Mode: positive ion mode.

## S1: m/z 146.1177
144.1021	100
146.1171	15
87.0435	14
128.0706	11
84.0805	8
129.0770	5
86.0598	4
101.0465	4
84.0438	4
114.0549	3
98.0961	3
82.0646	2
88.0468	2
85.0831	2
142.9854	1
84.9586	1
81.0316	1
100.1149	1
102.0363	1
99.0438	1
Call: The ion is C7H16NO2+. Observed at 0.6 min.

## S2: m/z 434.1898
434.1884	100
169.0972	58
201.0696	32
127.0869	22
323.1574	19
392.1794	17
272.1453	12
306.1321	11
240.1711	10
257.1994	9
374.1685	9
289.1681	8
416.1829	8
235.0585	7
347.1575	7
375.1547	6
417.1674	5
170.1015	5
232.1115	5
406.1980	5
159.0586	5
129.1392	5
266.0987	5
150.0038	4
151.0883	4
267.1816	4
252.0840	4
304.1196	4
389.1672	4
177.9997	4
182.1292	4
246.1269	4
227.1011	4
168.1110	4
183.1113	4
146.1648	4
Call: Likely formula C17H31N5O4S2 ([M+H]+, ion C17H32N5O4S2+). Estimated probability 0.83. Observed at 1.4 min.
Peaks: m/z 434.1884 C17H32N5O4S2+ precursor; m/z 389.1672 C16H29N4O3S2+ loss of CH3NO; m/z 374.1685 C15H28N5O2S2+ loss of C2H4O2; m/z 347.1575 C14H27N4O2S2+ loss of C3H5NO2; m/z 323.1574 C12H27N4O2S2+; m/z 289.1681 C12H25N4O2S+; m/z 267.1816 C13H23N4O2+; m/z 266.0987 C9H20N3O2S2+; m/z 246.1269 C10H20N3O2S+; m/z 240.1711 C12H22N3O2+; m/z 235.0585 C10H9N3O4+•; m/z 182.1292 C9H16N3O+; m/z 169.0972 C8H13N2O2+; m/z 159.0586 C6H11N2OS+; m/z 146.1648 C7H20N3+; m/z 129.1392 C7H17N2+; m/z 127.0869 C6H11N2O+

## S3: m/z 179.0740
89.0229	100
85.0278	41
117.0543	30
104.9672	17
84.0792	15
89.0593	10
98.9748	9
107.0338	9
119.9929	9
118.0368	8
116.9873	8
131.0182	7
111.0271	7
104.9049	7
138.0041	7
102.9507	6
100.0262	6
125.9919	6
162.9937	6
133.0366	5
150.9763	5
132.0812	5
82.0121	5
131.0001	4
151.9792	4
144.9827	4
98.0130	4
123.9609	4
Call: Small ions: 117.0543 C5H9O3+, 89.0593 C4H9O2+, 89.0229 C3H5O3+. Formula: undetermined. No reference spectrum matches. Observed at 0.6 min.

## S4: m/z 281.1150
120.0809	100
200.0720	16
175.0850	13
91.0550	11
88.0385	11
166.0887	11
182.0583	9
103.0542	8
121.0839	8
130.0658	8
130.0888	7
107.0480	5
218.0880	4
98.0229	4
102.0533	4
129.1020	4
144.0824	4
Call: Small ions: 120.0809 C8H10N+, 103.0542 C8H7+. Formula: undetermined. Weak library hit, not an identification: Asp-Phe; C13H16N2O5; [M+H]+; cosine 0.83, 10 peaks. Observed at 3.1 min.

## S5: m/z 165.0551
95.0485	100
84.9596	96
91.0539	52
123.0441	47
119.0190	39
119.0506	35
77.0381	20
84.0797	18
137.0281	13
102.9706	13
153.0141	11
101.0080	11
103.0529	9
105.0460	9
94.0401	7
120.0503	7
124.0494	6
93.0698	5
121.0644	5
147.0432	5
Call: Mass differences fit C2H2O to 123.0441, C2H2O3 to 91.0539. Small ions: 123.0441 C7H7O2+, 121.0644 C8H9O+, 94.0401 C4H4N3+, 93.0698 C7H9+, 91.0539 C7H7+, 77.0381 C6H5+. Formula: undetermined. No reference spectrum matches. Observed at 0.9 min.

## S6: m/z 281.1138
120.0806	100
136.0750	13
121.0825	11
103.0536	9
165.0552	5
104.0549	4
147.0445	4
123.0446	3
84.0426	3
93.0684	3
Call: Likely formula C13H16N2O5 ([M+H]+, ion C13H17N2O5+). Likely class: Carboxylic acids and derivatives. Estimated probability 0.73. Observed at 1.5 min.
Peaks: m/z 165.0552 C9H9O3+; m/z 136.0750 C8H10NO+; m/z 120.0806 C8H10N+; m/z 103.0536 C8H7+
Chance of each structure for C13H16N2O5 [M+H]+: H-phe-asp-oh, NC(Cc1ccccc1)C(=O)NC(CC(=O)O)C(=O)O (0.46); something else (0.54)

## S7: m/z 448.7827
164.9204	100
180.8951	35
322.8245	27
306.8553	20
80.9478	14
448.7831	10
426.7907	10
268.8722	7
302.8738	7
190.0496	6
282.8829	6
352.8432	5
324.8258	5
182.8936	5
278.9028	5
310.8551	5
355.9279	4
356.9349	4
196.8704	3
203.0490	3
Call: Likely inorganic or metal-containing ion. Estimated probability 0.80. Observed at 0.6 min.

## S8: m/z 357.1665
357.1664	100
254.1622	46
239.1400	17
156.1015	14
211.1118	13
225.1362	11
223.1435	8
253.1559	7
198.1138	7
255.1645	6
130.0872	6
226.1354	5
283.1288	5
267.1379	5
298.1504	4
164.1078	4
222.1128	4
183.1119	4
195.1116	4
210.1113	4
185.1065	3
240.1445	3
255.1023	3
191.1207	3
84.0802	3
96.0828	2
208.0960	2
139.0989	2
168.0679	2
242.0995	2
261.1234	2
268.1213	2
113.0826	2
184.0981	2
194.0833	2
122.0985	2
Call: Small ions: 156.1015 C8H14NO2+, 84.0802 C5H10N+. Formula: undetermined. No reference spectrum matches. Observed at 1.3 min.

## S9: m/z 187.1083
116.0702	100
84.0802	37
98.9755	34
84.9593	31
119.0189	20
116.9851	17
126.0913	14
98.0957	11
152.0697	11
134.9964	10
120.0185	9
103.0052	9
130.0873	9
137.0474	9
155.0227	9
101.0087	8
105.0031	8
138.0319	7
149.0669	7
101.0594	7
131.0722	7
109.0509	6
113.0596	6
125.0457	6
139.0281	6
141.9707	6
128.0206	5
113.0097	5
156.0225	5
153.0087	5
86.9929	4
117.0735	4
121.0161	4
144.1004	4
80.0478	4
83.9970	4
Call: Likely formula C8H14N2O3 ([M+H]+, ion C8H15N2O3+). Likely class: Carboxylic acids and derivatives. Estimated probability 0.84. Observed at 0.8 min.
Peaks: m/z 152.0697 C8H10NO2+ loss of H2O + NH3; m/z 126.0913 C7H12NO+ loss of CH3NO2; m/z 116.0702 C5H10NO2+ loss of C3H5NO; m/z 113.0596 C6H9O2+ loss of C2H6N2O; m/z 101.0594 C5H9O2+ loss of C3H6N2O; m/z 98.0957 C6H12N+ loss of C2H3NO3; m/z 84.0802 C5H10N+
Chance of each structure for C8H14N2O3 [M+H]+: Alanyl-proline, CC(N)C(=O)N1CCCC1C(=O)O (0.11); 2-(2,2,4-trimethyl-5-oxoimidazolidin-1-yl)acetic acid, CC1NC(C)(C)N(CC(=O)O)C1=O (0.03); something else (0.86)

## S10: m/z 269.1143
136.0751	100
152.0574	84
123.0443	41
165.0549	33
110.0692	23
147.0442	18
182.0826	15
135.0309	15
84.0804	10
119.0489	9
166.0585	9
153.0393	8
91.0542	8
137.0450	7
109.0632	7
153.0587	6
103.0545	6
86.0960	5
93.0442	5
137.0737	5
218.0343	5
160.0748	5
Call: Tentatively Ser-Tyr, NC(CO)C(=O)NC(Cc1ccc(O)cc1)C(=O)O or a related isomer (C12H16N2O5, [M+H]+). Estimated probability 0.57. Observed at 1.3 min.
Peaks: m/z 165.0549 C9H9O3+; m/z 160.0748 C10H10NO+; m/z 152.0574 C7H8N2O2+•; m/z 147.0442 C9H7O2+; m/z 137.0450 C4H9O5+; m/z 136.0751 C8H10NO+; m/z 135.0309 C7H5NO2+•; m/z 123.0443 C7H7O2+; m/z 119.0489 C8H7O+; m/z 103.0545 C8H7+; m/z 93.0442 C5H5N2+; m/z 91.0542 C7H7+; m/z 86.0960 C5H12N+; m/z 84.0804 C5H10N+
Chance of each structure for C12H16N2O5 [M+H]+: Ser-Tyr, NC(CO)C(=O)NC(Cc1ccc(O)cc1)C(=O)O (0.57); Tyrosyl-Serine, NC(Cc1ccc(O)cc1)C(=O)NC(CO)C(=O)O (0.04); something else (0.39)

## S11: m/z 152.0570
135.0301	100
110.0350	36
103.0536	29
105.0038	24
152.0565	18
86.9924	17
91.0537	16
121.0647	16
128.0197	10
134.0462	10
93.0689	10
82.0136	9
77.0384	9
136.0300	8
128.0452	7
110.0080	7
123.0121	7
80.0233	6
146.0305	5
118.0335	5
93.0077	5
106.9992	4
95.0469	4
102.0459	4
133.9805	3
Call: The ion is C5H6N5O+. This scan alone may not settle the call. Estimated probability 0.98. Observed at 1.1 min.
Peaks: m/z 152.0565 C5H6N5O+ precursor; m/z 135.0301 C5H3N4O+ loss of NH3; m/z 134.0462 C5H4N5+ loss of H2O; m/z 110.0350 C4H4N3O+ loss of CH2N2; m/z 93.0077 C4HN2O+ loss of CH5N3; m/z 80.0233 C3H2N3+ loss of C2H4N2O

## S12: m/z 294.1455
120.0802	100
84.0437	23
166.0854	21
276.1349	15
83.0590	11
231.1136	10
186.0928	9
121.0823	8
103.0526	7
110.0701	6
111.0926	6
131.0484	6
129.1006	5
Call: Likely Gln-Phe, NC(=O)CCC(N)C(=O)NC(Cc1ccccc1)C(=O)O or a close isomer (C14H19N3O4, [M+H]+). Estimated probability 0.75. Observed at 2.9 min.
Peaks: m/z 276.1349 C14H18N3O3+ loss of H2O; m/z 166.0854 C9H12NO2+; m/z 131.0484 C9H7O+; m/z 120.0802 C8H10N+; m/z 84.0437 C4H6NO+
Chance of each structure for C14H19N3O4 [M+H]+: Gln-Phe, NC(=O)CCC(N)C(=O)NC(Cc1ccccc1)C(=O)O (0.75); something else (0.25)

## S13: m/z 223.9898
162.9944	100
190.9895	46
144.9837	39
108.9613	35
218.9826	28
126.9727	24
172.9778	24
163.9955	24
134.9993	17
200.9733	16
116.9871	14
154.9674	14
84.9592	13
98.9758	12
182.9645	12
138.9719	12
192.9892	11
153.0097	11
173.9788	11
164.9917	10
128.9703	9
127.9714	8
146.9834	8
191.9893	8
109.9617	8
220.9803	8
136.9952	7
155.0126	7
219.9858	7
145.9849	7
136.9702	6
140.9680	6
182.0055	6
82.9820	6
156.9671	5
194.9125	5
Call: Likely inorganic or metal-containing ion. Estimated probability 0.80. Observed at 0.7 min.

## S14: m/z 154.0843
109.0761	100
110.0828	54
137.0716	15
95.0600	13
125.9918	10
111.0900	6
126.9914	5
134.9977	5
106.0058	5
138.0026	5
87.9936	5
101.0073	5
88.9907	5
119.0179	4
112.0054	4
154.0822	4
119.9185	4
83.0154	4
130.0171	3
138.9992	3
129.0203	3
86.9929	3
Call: The ion is C6H13NNaO2+. This ion alone may not settle the call. Some main peaks are unassigned, so the spectrum may be mixed. Observed at 0.6 min.

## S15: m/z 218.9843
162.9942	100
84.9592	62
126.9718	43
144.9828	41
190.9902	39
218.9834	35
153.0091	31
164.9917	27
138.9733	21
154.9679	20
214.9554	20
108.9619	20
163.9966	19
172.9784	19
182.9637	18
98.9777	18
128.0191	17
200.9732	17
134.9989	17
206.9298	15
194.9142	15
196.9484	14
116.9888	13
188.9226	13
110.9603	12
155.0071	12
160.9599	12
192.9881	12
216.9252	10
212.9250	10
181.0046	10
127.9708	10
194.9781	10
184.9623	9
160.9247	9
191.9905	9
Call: Likely inorganic or metal-containing ion. Estimated probability 0.80. Observed at 0.5 min.

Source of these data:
Sample origin: Kyphosus cinerascens
Acquired on: maXis
Preparation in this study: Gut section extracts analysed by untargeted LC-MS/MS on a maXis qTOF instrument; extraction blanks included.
This injection: treatment: wild diet; material: hindgut; setting: wild-caught
Project: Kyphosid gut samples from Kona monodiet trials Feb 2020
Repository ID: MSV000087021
